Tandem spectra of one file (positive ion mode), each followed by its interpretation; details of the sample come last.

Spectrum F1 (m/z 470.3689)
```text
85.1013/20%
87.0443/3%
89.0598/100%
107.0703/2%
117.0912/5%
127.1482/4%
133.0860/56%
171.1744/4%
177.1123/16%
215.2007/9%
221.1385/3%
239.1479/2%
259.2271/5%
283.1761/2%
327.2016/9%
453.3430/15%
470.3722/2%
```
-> Tentatively CCCCCCCCCOCCOCCOCCOCCOCCOCCOCCO (C23H48O8, [M+NH4]+). Likely class: Organooxygen compounds. Confidence 0.62. Eluted at 599 s.
Possible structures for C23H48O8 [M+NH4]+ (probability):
- CCCCCCCCCOCCOCCOCCOCCOCCOCCOCCO (0.62)
- other (0.38)

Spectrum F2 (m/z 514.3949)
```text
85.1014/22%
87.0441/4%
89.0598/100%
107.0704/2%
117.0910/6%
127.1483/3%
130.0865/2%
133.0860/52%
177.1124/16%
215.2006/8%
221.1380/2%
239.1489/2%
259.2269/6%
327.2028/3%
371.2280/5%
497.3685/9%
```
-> Tentatively CCCCCCCCCOCCOCCOCCOCCOCCOCCOCCOCCO (C25H52O9, [M+NH4]+). Likely class: Organooxygen compounds. Confidence 0.65. Eluted at 598 s.
Possible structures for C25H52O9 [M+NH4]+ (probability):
- CCCCCCCCCOCCOCCOCCOCCOCCOCCOCCOCCO (0.65)
- other (0.35)

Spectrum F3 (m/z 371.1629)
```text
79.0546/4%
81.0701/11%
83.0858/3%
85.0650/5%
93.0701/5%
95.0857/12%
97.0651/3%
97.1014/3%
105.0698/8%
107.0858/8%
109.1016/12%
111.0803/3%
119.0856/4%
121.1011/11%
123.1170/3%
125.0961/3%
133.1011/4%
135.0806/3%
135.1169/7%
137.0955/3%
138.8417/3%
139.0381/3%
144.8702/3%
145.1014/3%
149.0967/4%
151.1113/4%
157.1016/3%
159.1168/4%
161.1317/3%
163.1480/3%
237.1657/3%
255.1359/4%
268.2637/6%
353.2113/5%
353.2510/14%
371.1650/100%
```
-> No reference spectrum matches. Formula: undetermined. Low-mass fragments fit 135.1169 C10H15+, 121.1011 C9H13+, 109.1016 C8H13+, 107.0858 C8H11+, 105.0698 C8H9+, 95.0857 C7H11+, 85.0650 C5H9O+, 81.0701 C6H9+. Eluted at 605 s.

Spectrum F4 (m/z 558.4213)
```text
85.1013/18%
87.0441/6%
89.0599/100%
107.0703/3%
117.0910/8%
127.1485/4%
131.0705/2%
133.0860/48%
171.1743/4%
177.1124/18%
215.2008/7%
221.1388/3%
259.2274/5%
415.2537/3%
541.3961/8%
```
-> Tentatively CCCCCCCCCOCCOCCOCCOCCOCCOCCOCCOCCOCCO (C27H56O10, [M+NH4]+). Likely class: Organooxygen compounds. Confidence 0.70. Eluted at 598 s.
Possible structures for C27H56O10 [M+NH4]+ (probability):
- CCCCCCCCCOCCOCCOCCOCCOCCOCCOCCOCCOCCO (0.70)
- other (0.30)

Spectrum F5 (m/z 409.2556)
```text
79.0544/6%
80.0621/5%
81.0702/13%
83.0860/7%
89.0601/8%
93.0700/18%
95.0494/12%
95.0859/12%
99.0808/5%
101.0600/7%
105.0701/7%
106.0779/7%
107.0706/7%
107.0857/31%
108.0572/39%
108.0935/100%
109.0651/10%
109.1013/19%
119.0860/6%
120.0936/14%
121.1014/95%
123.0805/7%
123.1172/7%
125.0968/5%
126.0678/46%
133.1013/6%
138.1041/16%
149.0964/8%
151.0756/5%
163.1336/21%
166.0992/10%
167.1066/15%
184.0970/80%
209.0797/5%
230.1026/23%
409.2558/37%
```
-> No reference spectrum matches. Formula: undetermined. Low-mass fragments fit 121.1014 C9H13+, 109.1013 C8H13+, 109.0651 C7H9O+, 107.0857 C8H11+, 95.0859 C7H11+, 95.0494 C6H7O+, 93.0700 C7H9+, 81.0702 C6H9+. Eluted at 590 s.

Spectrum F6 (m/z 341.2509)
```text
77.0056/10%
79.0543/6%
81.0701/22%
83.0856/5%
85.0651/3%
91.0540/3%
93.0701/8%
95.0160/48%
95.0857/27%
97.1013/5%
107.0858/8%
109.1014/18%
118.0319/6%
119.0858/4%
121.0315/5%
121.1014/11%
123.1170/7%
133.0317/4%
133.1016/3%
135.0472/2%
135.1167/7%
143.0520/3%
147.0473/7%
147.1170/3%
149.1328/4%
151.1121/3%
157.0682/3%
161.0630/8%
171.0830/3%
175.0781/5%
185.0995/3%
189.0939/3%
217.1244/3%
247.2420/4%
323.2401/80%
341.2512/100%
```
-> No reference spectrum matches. Ranked ion formulas (unconfirmed): C20H37O2S+ 0.81. If C20H37O2S+: main product ions: 323.2401 C20H35OS+, 95.0160 C2H7O2S+. Losses from the precursor: H2O to 323.2401. Eluted at 600 s.

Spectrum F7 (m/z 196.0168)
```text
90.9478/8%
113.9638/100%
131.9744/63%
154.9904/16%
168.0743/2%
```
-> Likely inorganic or metal-containing ion. Confidence 0.80. Eluted at 593 s.

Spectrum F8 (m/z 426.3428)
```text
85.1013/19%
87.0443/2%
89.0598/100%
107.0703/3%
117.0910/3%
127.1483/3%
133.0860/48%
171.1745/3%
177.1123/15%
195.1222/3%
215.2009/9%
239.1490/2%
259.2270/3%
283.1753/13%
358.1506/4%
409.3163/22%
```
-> Assigned ions: 409.3163 C21H45O7+, 133.0860 C6H13O3+, 89.0598 C4H9O2+. Tentatively CCCCCCCCCOCCOCCOCCOCCOCCOCCO (C21H44O7, [M+NH4]+). Likely class: Organooxygen compounds. Confidence 0.66. Eluted at 600 s.
Possible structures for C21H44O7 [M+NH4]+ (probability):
- CCCCCCCCCOCCOCCOCCOCCOCCOCCO (0.66)
- other (0.34)

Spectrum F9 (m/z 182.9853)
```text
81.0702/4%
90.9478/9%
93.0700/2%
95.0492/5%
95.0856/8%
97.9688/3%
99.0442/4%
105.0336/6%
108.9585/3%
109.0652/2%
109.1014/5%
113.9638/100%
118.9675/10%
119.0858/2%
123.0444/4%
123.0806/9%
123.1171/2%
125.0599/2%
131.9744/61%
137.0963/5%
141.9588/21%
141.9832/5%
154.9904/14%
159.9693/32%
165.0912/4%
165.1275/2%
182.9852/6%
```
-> Likely inorganic or metal-containing ion. A better scan would help confirm this. Confidence 0.78. Eluted at 592 s.

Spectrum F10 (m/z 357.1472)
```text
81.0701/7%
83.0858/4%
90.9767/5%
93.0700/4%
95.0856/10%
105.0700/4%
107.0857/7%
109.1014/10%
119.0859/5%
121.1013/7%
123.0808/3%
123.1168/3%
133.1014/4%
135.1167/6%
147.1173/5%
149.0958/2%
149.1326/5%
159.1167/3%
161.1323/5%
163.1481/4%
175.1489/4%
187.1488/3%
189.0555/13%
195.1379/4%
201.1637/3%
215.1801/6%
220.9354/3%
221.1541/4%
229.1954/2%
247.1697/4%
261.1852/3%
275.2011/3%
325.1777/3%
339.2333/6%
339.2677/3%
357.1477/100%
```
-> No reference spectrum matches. Formula: undetermined. Low-mass fragments fit 161.1323 C12H17+, 135.1167 C10H15+, 121.1013 C9H13+, 119.0859 C9H11+, 109.1014 C8H13+, 107.0857 C8H11+, 95.0856 C7H11+, 81.0701 C6H9+. Eluted at 598 s.

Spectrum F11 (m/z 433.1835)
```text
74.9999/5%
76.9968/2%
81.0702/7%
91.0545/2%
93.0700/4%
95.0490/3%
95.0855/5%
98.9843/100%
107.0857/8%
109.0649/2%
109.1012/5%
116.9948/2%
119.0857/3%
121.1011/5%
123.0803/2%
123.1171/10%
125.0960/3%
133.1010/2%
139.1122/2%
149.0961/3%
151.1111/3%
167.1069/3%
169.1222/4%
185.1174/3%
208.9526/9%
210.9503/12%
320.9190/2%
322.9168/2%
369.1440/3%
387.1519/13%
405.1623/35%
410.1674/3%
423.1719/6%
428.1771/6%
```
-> Ion formula probably C21H30NaO8+. Another ion of the same compound would help confirm this. Confidence 0.74. Eluted at 605 s.

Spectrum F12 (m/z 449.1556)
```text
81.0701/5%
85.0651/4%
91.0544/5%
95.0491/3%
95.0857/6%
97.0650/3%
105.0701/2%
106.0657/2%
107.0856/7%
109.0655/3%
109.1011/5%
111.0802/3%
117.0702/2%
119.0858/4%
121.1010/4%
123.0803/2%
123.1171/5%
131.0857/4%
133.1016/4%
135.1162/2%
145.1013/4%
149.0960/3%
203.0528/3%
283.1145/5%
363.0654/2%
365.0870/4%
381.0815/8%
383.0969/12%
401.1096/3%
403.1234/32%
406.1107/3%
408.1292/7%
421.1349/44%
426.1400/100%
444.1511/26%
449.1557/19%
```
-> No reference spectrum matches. Formula: undetermined. Low-mass fragments fit 123.1171 C9H15+, 107.0856 C8H11+, 95.0857 C7H11+, 91.0544 C7H7+. Eluted at 602 s.

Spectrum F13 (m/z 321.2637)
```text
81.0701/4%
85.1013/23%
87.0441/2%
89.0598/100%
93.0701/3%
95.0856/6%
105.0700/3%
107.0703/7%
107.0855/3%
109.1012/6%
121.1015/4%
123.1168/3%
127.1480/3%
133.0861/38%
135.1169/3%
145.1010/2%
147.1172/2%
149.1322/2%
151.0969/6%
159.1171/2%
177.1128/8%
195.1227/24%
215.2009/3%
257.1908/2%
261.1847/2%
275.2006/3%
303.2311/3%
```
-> Peaks explained: 195.1227 C8H19O5+, 107.0703 C4H11O3+, 95.0856 C7H11+, 85.1013 C6H13+. Tentatively 2-[2-[2-(2-nonoxyethoxy)ethoxy]ethoxy]ethanol, CCCCCCCCCOCCOCCOCCOCCO or a related isomer (C17H36O5, [M+H]+). Likely class: Organooxygen compounds. Confidence 0.50. Eluted at 601 s.
Possible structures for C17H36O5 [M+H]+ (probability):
- 2-[2-[2-(2-nonoxyethoxy)ethoxy]ethoxy]ethanol, CCCCCCCCCOCCOCCOCCOCCO (0.20)
- other (0.80)

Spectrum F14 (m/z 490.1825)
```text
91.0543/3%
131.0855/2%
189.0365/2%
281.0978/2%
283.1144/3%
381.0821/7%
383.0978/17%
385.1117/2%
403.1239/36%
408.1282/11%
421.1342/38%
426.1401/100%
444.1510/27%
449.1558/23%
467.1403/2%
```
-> Likely metal adduct ion. Confidence 0.61. Eluted at 604 s.

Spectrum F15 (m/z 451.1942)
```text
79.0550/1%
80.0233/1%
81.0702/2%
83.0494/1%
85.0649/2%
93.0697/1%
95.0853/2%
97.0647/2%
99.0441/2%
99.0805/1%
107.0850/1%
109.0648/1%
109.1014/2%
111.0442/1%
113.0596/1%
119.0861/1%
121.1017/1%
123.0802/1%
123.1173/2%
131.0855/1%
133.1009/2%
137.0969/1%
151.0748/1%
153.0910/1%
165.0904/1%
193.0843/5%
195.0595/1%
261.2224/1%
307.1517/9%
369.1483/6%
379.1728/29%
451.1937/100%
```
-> Likely Ebecryl 53, C=CC(=O)OCCCOCC(COCCCOC(=O)C=C)OCCCOC(=O)C=C (C21H32O9, [M+Na]+). Confidence 0.76. Eluted at 597 s.
Possible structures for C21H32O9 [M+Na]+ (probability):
- Ebecryl 53, C=CC(=O)OCCCOCC(COCCCOC(=O)C=C)OCCCOC(=O)C=C (0.76)
- C=CC(=O)OCCC(O)C(CC)(C(O)CCOC(=O)C=C)C(O)CCOC(=O)C=C (0.05)
- other (0.19)

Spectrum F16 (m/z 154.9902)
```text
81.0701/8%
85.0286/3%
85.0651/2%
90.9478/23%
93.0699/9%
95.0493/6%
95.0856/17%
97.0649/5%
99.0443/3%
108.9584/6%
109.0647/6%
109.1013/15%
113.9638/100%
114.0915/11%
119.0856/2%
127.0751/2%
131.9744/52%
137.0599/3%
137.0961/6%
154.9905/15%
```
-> Likely iron adduct ion: FeC4H7N2O+. Confidence 0.92. Eluted at 598 s.

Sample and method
Source given for the study: environmental samples
MS platform: Q Exactive
Study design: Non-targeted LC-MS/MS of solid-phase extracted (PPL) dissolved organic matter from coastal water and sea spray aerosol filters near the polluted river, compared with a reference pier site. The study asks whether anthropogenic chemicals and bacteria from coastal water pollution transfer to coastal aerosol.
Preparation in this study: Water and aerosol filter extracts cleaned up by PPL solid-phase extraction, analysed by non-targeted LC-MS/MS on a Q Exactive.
Material: aerosol filter extract
Dataset: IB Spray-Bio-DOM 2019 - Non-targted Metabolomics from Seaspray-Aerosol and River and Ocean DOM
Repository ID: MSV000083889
